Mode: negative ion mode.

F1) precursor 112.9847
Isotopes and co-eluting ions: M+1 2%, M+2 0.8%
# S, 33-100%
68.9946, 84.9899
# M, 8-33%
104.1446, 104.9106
Ion formula probably C2F3O2-. Estimated probability 0.54. RT = 153 s Energy setting: 57.
Structure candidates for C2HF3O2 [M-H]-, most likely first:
Trifluoroacetic acid, O=C(O)C(F)(F)F, p=49%
none of these, p=51%
Fragment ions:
68.9946 CF3- (CO2 lost)
84.9899 CF3O- (CO lost)

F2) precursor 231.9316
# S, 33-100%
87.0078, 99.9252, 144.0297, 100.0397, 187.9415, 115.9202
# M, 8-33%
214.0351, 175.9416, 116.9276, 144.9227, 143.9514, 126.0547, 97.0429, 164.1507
Likely inorganic or metal-containing ion. This scan alone may not settle the call. Estimated probability 0.78. The spectrum may be mixed. RT = 158 s Energy setting: 57.

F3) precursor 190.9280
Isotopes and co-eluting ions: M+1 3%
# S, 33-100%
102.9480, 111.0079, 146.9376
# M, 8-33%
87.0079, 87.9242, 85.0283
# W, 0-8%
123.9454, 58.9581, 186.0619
Likely inorganic or metal-containing ion. Estimated probability 0.80. RT = 128 s Energy setting: 57.

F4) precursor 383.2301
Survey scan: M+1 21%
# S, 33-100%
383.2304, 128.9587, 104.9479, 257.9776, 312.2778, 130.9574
Composition C18H31N4O5-; not identified further. This scan alone may not settle the call. Some main peaks are unassigned, so the spectrum may be mixed. RT = 141 s Energy setting: 57.

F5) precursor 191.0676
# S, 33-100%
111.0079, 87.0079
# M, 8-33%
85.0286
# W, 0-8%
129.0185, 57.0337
Ion formula probably C6H11N2O5-. Estimated probability 0.80. The spectrum may be mixed. RT = 160 s Energy setting: 57.
Fragment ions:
57.0337 C3H5O-
85.0286 C4H5O2-
87.0079 C3H3O3-
111.0079 C5H3O3- (CH8N2O2 lost)
129.0185 C5H5O4- (CH6N2O lost)

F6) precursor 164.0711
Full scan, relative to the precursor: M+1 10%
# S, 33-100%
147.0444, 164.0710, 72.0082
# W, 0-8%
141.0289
C9H10NO2-; most likely C9H11NO2 as [M-H]-. No structure assigned. Estimated probability 0.89. RT = 146 s Energy setting: 57.
Fragment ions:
72.0082 C2H2NO2- (C7H8 lost)
147.0444 C9H7O2- (NH3 lost)
164.0710 precursor

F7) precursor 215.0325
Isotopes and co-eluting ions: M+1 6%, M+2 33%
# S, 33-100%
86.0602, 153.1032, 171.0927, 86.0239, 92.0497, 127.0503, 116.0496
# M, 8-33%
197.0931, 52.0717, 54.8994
Ion formula probably C10H8NaO4-. This ion alone may not settle the call. Some main peaks are unassigned, so the spectrum may be mixed. RT = 135 s Energy setting: 57.

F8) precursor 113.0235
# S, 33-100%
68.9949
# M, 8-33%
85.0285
Ion formula probably C5H5O3-. Some main peaks are unassigned, so the spectrum may be mixed. The spectrum may be mixed. RT = 150 s Energy setting: 57.

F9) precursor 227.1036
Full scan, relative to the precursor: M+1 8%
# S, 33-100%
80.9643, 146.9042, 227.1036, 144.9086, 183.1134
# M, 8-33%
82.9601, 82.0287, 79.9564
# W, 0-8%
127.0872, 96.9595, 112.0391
Composition C10H15N2O4-; not identified further. Some main peaks are unassigned, so the spectrum may be mixed. RT = 124 s Energy setting: 57.

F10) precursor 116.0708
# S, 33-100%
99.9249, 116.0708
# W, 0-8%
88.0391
Composition C5H10NO2-; not identified further. This scan alone may not settle the call. The spectrum may be mixed. RT = 157 s Energy setting: 57.

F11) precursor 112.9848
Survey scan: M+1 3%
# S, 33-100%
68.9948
Tentatively Trifluoroacetic acid, O=C(O)C(F)(F)F (C2HF3O2, [M-H]-). Estimated probability 0.60. RT = 139 s Energy setting: 57.
Structure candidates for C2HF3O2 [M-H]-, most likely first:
Trifluoroacetic acid, O=C(O)C(F)(F)F, p=60%
none of these, p=40%
Fragment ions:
68.9948 CF3- (CO2 lost)

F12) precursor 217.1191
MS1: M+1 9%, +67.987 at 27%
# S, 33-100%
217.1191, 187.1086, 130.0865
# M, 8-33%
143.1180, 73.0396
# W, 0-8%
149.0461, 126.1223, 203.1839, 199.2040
[M-H]- of C9H18N2O4; probably Serylleucine, CC(C)CC(NC(=O)C(N)CO)C(=O)O or a near isomer. Estimated probability 0.71. RT = 153 s Energy setting: 57.
Structure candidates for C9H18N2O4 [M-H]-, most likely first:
Serylleucine, CC(C)CC(NC(=O)C(N)CO)C(=O)O, p=39%
Ser-Ile, CCC(C)C(NC(=O)C(N)CO)C(=O)O, p=12%
none of these, p=49%
Fragment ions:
73.0396 C2H5N2O-
130.0865 C6H12NO2- (C3H5NO2 lost)
143.1180 C7H15N2O- (C2H2O3 lost)
187.1086 C8H15N2O3- (CH2O lost)
217.1191 precursor

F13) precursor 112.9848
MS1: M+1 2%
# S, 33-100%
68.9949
Tentatively Trifluoroacetic acid, O=C(O)C(F)(F)F (C2HF3O2, [M-H]-). Estimated probability 0.60. RT = 144 s Energy setting: 57.
Structure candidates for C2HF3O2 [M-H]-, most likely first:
Trifluoroacetic acid, O=C(O)C(F)(F)F, p=60%
none of these, p=40%
Fragment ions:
68.9949 CF3- (CO2 lost)

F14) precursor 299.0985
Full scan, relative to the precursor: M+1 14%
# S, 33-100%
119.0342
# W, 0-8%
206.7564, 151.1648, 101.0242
Ion formula probably C10H19O10-. Estimated probability 0.54. RT = 144 s Energy setting: 57.
Structure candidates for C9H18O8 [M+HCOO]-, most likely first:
OCC(O)COC1OC(CO)C(O)C(O)C1O, p=30%
none of these, p=70%
Fragment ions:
101.0242 C4H5O3-
119.0342 C4H7O4-

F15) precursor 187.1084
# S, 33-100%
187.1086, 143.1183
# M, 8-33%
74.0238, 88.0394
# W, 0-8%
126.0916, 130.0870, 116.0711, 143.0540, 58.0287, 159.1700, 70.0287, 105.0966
C8H15N2O3-; most likely C8H16N2O3 as [M-H]-. No structure assigned. Likely class: Carboxylic acids and derivatives. Estimated probability 0.88. RT = 156 s Energy setting: 57.
Structure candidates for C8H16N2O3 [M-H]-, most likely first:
Gly-Leu, CC(C)CC(NC(=O)CN)C(=O)O, p=22%
Ala-Val, CC(N)C(=O)NC(C(=O)O)C(C)C, p=9%
Gly-Ile, CCC(C)C(NC(=O)CN)C(=O)O, p=6%
none of these, p=63%
Fragment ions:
58.0287 C2H4NO-
70.0287 C3H4NO-
74.0238 C2H4NO2-
88.0394 C3H6NO2- (C5H9NO lost)
116.0711 C5H10NO2- (C3H5NO lost)
126.0916 C7H12NO- (CH3NO2 lost)
130.0870 C6H12NO2- (C2H3NO lost)
143.1183 C7H15N2O- (CO2 lost)
187.1086 precursor

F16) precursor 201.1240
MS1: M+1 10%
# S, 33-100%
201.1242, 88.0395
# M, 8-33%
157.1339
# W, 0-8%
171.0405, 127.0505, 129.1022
C9H17N2O3-; most likely C9H18N2O3 as [M-H]-. No structure assigned. Likely class: Carboxylic acids and derivatives. Estimated probability 0.88. RT = 154 s Energy setting: 57.
Fragment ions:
88.0395 C3H6NO2-
127.0505 C5H7N2O2- (C4H10O lost)
129.1022 C6H13N2O- (C3H4O2 lost)
157.1339 C8H17N2O- (CO2 lost)
201.1242 precursor

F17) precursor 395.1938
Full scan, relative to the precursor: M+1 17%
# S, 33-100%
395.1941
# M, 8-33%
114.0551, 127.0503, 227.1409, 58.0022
C18H27N4O6-; most likely C18H28N4O6 as [M-H]-. No structure assigned. Likely class: Polypeptides. This scan alone may not settle the call. Estimated probability 0.93. RT = 135 s Energy setting: 57.
Structure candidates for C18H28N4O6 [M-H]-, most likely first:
CCC(C)C(NC(=O)C1CCCN1C(=O)CNC(=O)C1CCC(=O)N1)C(=O)O (in silico), p=8%
CC(C)CC(NC(=O)C1CCCN1C(=O)CNC(=O)C1CCC(=O)N1)C(=O)O (in silico), p=7%
none of these, p=85%
Fragment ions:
114.0551 C5H8NO2-
127.0503 C5H7N2O2-
395.1941 precursor

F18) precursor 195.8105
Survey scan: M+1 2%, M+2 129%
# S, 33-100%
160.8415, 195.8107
Likely inorganic or metal-containing ion. This scan alone may not settle the call. Estimated probability 0.78. RT = 136 s Energy setting: 57.

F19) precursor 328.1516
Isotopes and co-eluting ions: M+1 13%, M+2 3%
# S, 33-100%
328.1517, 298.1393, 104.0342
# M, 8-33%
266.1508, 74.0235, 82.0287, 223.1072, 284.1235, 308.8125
C14H22N3O6-; most likely C14H23N3O6 as [M-H]-. No structure assigned. Estimated probability 0.73. RT = 141 s Energy setting: 57.
Fragment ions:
74.0235 C2H4NO2-
82.0287 C4H4NO-
104.0342 C3H6NO3-
223.1072 C11H15N2O3-
266.1508 C13H20N3O3- (CH2O3 lost)
284.1235 C12H18N3O5- (C2H4O lost)
298.1393 C13H20N3O5- (CH2O lost)
328.1517 precursor

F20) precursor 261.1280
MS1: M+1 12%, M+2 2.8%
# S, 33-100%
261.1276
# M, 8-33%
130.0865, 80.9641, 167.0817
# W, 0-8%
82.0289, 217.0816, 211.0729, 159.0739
Ion formula probably C11H21N2O3S-. Estimated probability 0.64. RT = 126 s Energy setting: 57.
Structure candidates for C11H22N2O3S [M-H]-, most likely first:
methionylisoleucine, CCC(C)C(NC(=O)C(N)CCSC)C(=O)O, p=15%
Met-Leu, CSCCC(N)C(=O)NC(CC(C)C)C(=O)O, p=7%
none of these, p=78%
Fragment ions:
80.9641 HO3S-
82.0289 C4H4NO-
130.0865 C6H12NO2-
167.0817 C8H11N2O2- (C3H10OS lost)
261.1276 precursor

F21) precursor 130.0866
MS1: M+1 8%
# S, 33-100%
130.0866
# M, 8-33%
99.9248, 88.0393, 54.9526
Composition C6H12NO2-; not identified further. This scan alone may not settle the call. RT = 148 s Energy setting: 57.

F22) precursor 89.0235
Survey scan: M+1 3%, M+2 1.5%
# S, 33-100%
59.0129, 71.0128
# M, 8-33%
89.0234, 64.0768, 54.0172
C3H5O3-; most likely C3H6O3 as [M-H]-. No structure assigned. This scan alone may not settle the call. Estimated probability 0.83. RT = 154 s Energy setting: 57.
Structure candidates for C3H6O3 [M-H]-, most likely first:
Dihydroxyacetone, O=C(CO)CO, p=6%
3-hydroxypropionic acid, O=C(O)CCO, p=4%
none of these, p=90%
Fragment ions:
59.0129 C2H3O2- (CH2O lost)
71.0128 C3H3O2- (H2O lost)
89.0234 precursor

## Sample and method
Acquired on: Thermo Q Exactive HF hybrid Orbitrap
Run type: medium control
Dose: 20 µM
Treatment: Alprazolam
Medium: Brain Heart Infusion
Material: bacterial growth medium
Sample: chromatography: HILIC; ACQUITY UPLC BEH Amide (150 x 2.1mm,1.7um)
Dataset: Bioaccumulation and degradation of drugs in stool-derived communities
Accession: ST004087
